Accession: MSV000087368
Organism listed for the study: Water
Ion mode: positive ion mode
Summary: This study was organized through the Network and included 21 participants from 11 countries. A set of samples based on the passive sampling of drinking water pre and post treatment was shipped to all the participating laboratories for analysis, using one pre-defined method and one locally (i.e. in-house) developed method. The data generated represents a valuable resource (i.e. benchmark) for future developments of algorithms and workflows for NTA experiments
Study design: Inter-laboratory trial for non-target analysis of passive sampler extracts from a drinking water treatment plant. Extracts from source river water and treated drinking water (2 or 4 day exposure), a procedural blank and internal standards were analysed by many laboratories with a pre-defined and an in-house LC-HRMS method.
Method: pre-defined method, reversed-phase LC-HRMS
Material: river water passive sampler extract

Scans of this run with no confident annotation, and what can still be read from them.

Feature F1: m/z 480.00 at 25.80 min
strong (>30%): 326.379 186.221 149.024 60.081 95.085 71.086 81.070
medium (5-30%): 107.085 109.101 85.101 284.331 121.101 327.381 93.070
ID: Fragments with one fitting formula: 121.101 C9H13+, 109.101 C8H13+, 107.085 C8H11+, 95.085 C7H11+, 93.070 C7H9+, 85.101 C6H13+, 81.070 C6H9+, 71.086 C5H11+, 60.081 C3H10N+.

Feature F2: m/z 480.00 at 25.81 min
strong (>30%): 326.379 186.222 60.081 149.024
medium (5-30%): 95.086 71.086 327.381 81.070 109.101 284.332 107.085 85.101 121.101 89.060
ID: Fragments with one fitting formula: 121.101 C9H13+, 109.101 C8H13+, 107.085 C8H11+, 95.086 C7H11+, 89.060 C4H9O2+, 85.101 C6H13+, 81.070 C6H9+, 71.086 C5H11+, 60.081 C3H10N+. Possible markers: 89.060 (polyethylene glycol unit).

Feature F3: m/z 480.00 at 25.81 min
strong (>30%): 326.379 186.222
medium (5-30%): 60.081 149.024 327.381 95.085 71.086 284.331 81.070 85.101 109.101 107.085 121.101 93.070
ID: Fragments with one fitting formula: 121.101 C9H13+, 109.101 C8H13+, 107.085 C8H11+, 95.085 C7H11+, 93.070 C7H9+, 85.101 C6H13+, 81.070 C6H9+, 71.086 C5H11+, 60.081 C3H10N+.

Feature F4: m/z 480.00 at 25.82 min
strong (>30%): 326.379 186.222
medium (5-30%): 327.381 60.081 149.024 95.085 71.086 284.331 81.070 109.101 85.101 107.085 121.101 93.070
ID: Fragments with one fitting formula: 121.101 C9H13+, 109.101 C8H13+, 107.085 C8H11+, 95.085 C7H11+, 93.070 C7H9+, 85.101 C6H13+, 81.070 C6H9+, 71.086 C5H11+, 60.081 C3H10N+.

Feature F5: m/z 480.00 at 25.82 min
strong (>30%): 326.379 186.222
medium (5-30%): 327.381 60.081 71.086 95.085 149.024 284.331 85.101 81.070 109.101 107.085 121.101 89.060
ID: Fragments with one fitting formula: 121.101 C9H13+, 109.101 C8H13+, 107.085 C8H11+, 95.085 C7H11+, 89.060 C4H9O2+, 85.101 C6H13+, 81.070 C6H9+, 71.086 C5H11+, 60.081 C3H10N+.

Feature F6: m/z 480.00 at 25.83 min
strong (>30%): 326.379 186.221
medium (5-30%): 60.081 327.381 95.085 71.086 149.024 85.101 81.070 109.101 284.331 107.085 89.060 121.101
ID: Fragments with one fitting formula: 121.101 C9H13+, 109.101 C8H13+, 107.085 C8H11+, 95.085 C7H11+, 89.060 C4H9O2+, 85.101 C6H13+, 81.070 C6H9+, 71.086 C5H11+, 60.081 C3H10N+.

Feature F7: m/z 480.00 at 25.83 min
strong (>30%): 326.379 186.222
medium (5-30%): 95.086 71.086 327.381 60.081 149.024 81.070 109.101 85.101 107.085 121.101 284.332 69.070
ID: Fragments with one fitting formula: 121.101 C9H13+, 109.101 C8H13+, 107.085 C8H11+, 95.086 C7H11+, 85.101 C6H13+, 81.070 C6H9+, 71.086 C5H11+, 69.070 C5H9+, 60.081 C3H10N+.

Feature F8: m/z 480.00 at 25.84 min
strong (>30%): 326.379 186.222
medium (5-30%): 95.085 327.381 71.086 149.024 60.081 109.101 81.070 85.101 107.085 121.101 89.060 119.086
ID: Fragments with one fitting formula: 121.101 C9H13+, 119.086 C9H11+, 109.101 C8H13+, 107.085 C8H11+, 95.085 C7H11+, 89.060 C4H9O2+, 85.101 C6H13+, 81.070 C6H9+, 71.086 C5H11+, 60.081 C3H10N+.
